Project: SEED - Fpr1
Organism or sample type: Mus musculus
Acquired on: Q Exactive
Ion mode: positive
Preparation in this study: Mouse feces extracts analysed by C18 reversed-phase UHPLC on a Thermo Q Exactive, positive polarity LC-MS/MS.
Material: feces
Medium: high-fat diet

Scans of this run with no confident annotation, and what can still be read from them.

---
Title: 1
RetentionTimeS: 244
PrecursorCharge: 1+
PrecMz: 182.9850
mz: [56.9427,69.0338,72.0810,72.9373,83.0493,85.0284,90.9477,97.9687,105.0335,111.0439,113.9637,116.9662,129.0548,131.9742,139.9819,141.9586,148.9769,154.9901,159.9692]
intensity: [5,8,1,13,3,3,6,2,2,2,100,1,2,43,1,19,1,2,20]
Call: Likely inorganic or metal-containing ion. Confidence 0.80.

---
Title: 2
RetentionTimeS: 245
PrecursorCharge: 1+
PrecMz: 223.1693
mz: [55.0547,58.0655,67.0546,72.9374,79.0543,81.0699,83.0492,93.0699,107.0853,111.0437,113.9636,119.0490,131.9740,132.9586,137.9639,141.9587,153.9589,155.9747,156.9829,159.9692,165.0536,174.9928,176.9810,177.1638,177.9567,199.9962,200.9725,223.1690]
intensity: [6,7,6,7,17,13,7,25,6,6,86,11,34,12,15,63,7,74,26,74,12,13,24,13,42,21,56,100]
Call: The ion is C14H23O2+. This scan alone may not settle the call. Some main peaks are unassigned, so the spectrum may be mixed.

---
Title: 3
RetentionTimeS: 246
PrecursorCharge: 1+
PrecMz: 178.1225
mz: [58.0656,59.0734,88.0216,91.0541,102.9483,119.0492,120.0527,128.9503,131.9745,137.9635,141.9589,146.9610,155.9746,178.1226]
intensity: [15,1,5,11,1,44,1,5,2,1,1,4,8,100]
assignment: ["C3H8N+",null,null,"C7H7+ (loss of C4H9NO)",null,"C8H7O+ (loss of C3H9N)",null,null,null,null,null,null,null,"C11H16NO+ precursor"]
Call: The ion is C11H16NO+. This scan alone may not settle the call. Confidence 0.98.
Structure candidates for C11H16NO [M]+, most likely first: (2-formylphenyl)methyl-trimethylazanium, C[N+](C)(C)Cc1ccccc1C=O, p=25%; trimethyl(phenacyl)azanium, C[N+](C)(C)CC(=O)c1ccccc1, p=15%; (3-formylphenyl)methyl-trimethylazanium, C[N+](C)(C)Cc1cccc(C=O)c1, p=9%; (4-formylphenyl)methyl-trimethylazanium, C[N+](C)(C)Cc1ccc(C=O)cc1, p=6%; not listed, p=45%

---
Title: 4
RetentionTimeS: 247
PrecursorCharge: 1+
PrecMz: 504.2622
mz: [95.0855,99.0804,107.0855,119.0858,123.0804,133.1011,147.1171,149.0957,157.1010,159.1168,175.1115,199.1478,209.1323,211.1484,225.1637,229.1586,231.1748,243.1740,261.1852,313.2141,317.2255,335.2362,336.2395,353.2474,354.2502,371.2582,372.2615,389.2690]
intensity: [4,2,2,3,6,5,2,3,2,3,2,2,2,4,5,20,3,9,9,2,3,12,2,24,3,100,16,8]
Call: The ion is C24H42NO8S+.

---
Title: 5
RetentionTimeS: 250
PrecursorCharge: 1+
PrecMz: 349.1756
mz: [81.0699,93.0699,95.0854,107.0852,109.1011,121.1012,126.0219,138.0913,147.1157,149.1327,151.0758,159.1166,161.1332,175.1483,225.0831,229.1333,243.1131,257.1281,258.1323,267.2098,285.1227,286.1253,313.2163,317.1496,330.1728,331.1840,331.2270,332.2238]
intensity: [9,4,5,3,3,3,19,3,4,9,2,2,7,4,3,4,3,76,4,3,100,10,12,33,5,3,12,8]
assignment: ["C6H9+",null,"C7H11+",null,null,null,null,null,null,"C11H17+",null,null,"C12H17+",null,null,null,null,"C15H17N2O2+ (loss of C3H8O3)",null,null,"C16H17N2O3+ (loss of C2H8O2)",null,null,"C17H21N2O4+ (loss of CH4O)",null,null,null,null]
Call: Likely formula C18H24N2O5 ([M+H]+, ion C18H25N2O5+). Confidence 0.85.

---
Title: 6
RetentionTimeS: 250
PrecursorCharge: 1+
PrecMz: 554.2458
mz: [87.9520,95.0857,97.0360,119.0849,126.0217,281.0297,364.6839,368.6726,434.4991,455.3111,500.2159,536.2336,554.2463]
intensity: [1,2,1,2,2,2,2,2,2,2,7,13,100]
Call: Precursor loses 3 H2O to 500.2159. Low-mass fragments fit 119.0849 C9H11+, 95.0857 C7H11+. No confident formula. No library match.

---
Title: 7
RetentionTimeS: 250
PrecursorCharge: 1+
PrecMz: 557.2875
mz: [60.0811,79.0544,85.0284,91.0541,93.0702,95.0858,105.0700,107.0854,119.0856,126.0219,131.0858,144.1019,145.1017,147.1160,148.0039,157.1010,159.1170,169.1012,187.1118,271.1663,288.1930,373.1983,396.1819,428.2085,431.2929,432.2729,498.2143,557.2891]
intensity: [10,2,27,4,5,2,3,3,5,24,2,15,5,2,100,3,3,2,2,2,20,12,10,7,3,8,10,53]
assignment: ["C3H10N+",null,"C4H5O2+","C7H7+","C7H9+",null,null,null,"C9H11+","C2H8NO3S+",null,"C7H14NO2+","C11H13+",null,null,null,null,null,null,null,"C16H27NNaO2+",null,"C18H31NNaO5S+",null,null,"C23H39NNaO5+","C22H37NNaO8S+ (loss of C3H9N)","C25H46N2NaO8S+ precursor"]
Call: Likely formula C25H46N2O8S ([M+Na]+, ion C25H46N2NaO8S+). This ion alone may not settle the call. Confidence 0.71.

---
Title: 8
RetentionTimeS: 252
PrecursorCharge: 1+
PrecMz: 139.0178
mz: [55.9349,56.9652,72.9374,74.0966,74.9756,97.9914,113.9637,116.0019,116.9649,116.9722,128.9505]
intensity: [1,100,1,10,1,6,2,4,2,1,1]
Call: Likely inorganic or metal-containing ion. Confidence 0.80.

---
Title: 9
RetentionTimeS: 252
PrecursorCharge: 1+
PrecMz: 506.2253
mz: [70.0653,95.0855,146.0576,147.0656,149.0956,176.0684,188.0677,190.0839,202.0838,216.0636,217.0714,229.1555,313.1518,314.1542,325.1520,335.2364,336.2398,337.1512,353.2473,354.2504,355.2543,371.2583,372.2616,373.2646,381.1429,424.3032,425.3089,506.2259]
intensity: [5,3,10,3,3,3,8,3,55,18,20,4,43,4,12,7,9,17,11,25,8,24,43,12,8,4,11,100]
assignment: ["C4H8N+","C7H11+","C7H9NNaO+","C6H11O4+","C10H13O+","C8H11NNaO2+","C9H11NNaO2+","C9H13NNaO2+","C10H13NNaO2+","C10H11NNaO3+","C9H13O6+",null,"C16H22N2NaO3+",null,"C17H22N2NaO3+","C24H31O+",null,"C18H22N2NaO3+","C24H33O2+",null,null,null,null,null,"C19H22N2NaO5+",null,null,"C26H33N3NaO6+ precursor"]
Call: Likely formula C26H33N3O6 ([M+Na]+, ion C26H33N3NaO6+). Confidence 0.87.

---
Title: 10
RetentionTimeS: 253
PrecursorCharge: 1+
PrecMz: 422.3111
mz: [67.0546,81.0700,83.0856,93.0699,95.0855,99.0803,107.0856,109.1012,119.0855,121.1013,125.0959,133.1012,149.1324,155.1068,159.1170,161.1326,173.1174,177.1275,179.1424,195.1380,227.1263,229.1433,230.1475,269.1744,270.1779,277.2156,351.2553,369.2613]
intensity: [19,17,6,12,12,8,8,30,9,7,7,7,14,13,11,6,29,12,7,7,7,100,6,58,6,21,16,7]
assignment: ["C5H7+","C6H9+","C6H11+","C7H9+","C7H11+","C6H11O+","C8H11+","C8H13+","C9H11+","C9H13+","C8H13O+","C10H13+","C11H17+","C9H15O2+","C12H15+","C12H17+","C9H17O3+","C12H17O+","C12H19O+","C12H19O2+",null,"C12H21O4+",null,null,null,"C18H29O2+",null,null]
Call: Tentatively the lipid MG 18:1;O3 (C21H40O7, [M+NH4]+). Confidence 0.56.

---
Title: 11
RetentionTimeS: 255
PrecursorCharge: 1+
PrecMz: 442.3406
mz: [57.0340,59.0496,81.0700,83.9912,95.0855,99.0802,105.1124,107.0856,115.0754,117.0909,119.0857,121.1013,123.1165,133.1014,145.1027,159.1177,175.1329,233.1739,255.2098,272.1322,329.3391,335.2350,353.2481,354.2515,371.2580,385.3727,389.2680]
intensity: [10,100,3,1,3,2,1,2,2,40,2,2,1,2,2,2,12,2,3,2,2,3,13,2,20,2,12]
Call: Low-mass fragments fit 117.0909 C6H13O2+, 59.0496 C3H7O+, 57.0340 C3H5O+. No confident formula. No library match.

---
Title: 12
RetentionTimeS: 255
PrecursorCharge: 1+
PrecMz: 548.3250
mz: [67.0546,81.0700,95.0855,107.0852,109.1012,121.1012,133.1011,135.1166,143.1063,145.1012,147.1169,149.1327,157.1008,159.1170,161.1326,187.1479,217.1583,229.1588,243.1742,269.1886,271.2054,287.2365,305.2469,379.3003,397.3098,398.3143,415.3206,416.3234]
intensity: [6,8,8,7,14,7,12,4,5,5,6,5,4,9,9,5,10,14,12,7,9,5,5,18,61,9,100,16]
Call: Likely formula C27H46O8S ([M+NH4]+, ion C27H50NO8S+).

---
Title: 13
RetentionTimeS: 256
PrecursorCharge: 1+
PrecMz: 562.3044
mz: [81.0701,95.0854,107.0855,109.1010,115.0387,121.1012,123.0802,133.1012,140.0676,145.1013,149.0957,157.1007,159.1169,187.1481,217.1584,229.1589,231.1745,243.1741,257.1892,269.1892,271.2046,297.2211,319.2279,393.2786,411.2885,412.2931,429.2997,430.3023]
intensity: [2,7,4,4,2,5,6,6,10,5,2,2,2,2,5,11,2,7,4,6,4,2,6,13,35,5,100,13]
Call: Likely formula C27H44O9S ([M+NH4]+, ion C27H48NO9S+).

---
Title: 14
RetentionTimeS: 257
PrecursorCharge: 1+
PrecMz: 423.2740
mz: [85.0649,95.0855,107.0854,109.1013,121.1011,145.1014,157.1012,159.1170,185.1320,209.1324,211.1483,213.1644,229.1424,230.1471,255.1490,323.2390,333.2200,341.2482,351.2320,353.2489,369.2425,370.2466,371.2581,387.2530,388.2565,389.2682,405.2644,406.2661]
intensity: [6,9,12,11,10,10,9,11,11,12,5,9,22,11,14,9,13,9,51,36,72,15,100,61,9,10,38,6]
assignment: ["C5H9O+","C7H11+","C8H11+","C8H13+","C9H13+","C11H13+","C12H13+","C12H15+","C14H17+","C16H17+","C16H19+","C16H21+","C12H21O4+",null,null,null,"C24H29O+ (loss of H10O5)","C23H33O2+ (loss of CH6O4)","C24H31O2+ (loss of H8O4)",null,"C24H33O3+ (loss of 3 H2O)",null,null,"C24H35O4+ (loss of 2 H2O)",null,null,"C24H37O5+ (loss of H2O)",null]
Call: The ion is C24H39O6+. Confidence 0.92.

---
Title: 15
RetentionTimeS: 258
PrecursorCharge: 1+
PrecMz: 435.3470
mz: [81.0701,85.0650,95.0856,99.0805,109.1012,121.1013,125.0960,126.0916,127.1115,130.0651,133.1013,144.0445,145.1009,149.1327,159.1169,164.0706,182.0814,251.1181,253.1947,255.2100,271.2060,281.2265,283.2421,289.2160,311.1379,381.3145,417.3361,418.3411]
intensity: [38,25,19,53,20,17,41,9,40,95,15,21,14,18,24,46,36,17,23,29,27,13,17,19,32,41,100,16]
assignment: ["C6H9+","C5H9O+","C7H11+","C6H11O+","C8H13+","C9H13+","C8H13O+",null,"C8H15O+",null,"C10H13+",null,"C11H13+","C11H17+","C12H15+",null,null,null,null,null,null,null,null,"C19H29O2+",null,"C27H41O+ (loss of 3 H2O)","C27H45O3+ (loss of H2O)",null]
Call: Ion formula probably C27H47O4+. Confidence 0.80.
Structure candidates for C27H46O4 [M+H]+, most likely first: CC(CO)CCC(O)C(C)C1C(O)CC2C3CC=C4CC(O)CCC4(C)C3CCC21C, p=13%; CCOC1(OC2CCC3C4CCC5CC(O)CCC5(CO)C4CCC23C)CCCCC1, p=8%; 28-norteasterone, CC(C)CC(O)C(O)C(C)C1CCC2C3CC(=O)C4CC(O)CCC4(C)C3CCC12C, p=8%; not listed, p=71%

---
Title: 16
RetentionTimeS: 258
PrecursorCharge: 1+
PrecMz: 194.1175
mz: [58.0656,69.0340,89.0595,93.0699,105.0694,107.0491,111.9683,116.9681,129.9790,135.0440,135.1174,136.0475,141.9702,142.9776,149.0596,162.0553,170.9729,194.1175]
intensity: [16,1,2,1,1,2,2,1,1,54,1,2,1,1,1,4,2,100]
assignment: ["C3H8N+",null,null,null,null,"C7H7O+ (loss of C4H9NO)",null,null,null,"C8H7O2+ (loss of C3H9N)",null,null,null,null,null,null,null,"C11H16NO2+ precursor"]
Call: [M]+ of C11H16NO2; best candidate, uncertain: (4-carboxyphenyl)methyl-trimethylazanium, C[N+](C)(C)Cc1ccc(C(=O)O)cc1. Confidence 0.57.
Structure candidates for C11H16NO2 [M]+, most likely first: (4-carboxyphenyl)methyl-trimethylazanium, C[N+](C)(C)Cc1ccc(C(=O)O)cc1, p=57%; (3-carboxyphenyl)methyl-trimethylazanium, C[N+](C)(C)Cc1cccc(C(=O)O)c1, p=6%; not listed, p=37%

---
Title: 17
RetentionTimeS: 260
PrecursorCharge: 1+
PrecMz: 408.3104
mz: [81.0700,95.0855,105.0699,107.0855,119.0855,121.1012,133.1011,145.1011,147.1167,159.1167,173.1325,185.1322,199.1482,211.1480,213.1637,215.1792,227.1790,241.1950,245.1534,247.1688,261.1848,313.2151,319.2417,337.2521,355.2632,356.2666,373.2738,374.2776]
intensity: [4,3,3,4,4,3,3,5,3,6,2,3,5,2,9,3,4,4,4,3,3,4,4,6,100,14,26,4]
assignment: [null,null,null,"C8H11+",null,null,null,"C11H13+",null,"C12H15+",null,null,"C15H19+",null,"C16H21+",null,null,null,null,null,null,null,null,"C24H33O+ (loss of H9NO3)","C24H35O2+ (loss of 2 H2O + NH3)",null,"C24H37O3+ (loss of H2O + NH3)",null]
Call: [M+NH4]+ of C24H38O4; a weak lead is 7alpha-hydroxy-3-oxo-5beta-cholan-24-oate, CC(CCC(=O)O)C1CCC2C3C(O)CC4CC(=O)CCC4(C)C3CCC12C or something close to it. Class: Steroids and steroid derivatives. Confidence 0.69.
Structure candidates for C24H38O4 [M+NH4]+, most likely first: Apocholic acid, CC(CCC(=O)O)C1CCC2=C3CCC4CC(O)CCC4(C)C3CC(O)C21C, p=30%; 7alpha-hydroxy-3-oxo-5beta-cholan-24-oate, CC(CCC(=O)O)C1CCC2C3C(O)CC4CC(=O)CCC4(C)C3CCC12C, p=12%; not listed, p=58%

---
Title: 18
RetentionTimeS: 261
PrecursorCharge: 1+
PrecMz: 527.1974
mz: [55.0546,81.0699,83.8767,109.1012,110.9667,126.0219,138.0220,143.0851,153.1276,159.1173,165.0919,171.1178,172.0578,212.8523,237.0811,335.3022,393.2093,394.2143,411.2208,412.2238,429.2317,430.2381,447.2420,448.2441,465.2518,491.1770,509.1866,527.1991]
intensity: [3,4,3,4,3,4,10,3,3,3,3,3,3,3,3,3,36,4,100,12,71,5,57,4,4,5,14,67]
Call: Precursor loses H2O to 509.1866, SO3 to 447.2420. Candidate ion formulas, none certain: C25H36ClN2O6S+ 0.08. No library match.

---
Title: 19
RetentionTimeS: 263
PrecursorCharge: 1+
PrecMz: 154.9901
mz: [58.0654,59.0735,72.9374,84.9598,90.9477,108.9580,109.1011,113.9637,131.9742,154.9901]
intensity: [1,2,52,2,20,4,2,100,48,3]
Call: Likely inorganic or metal-containing ion. Confidence 0.80.
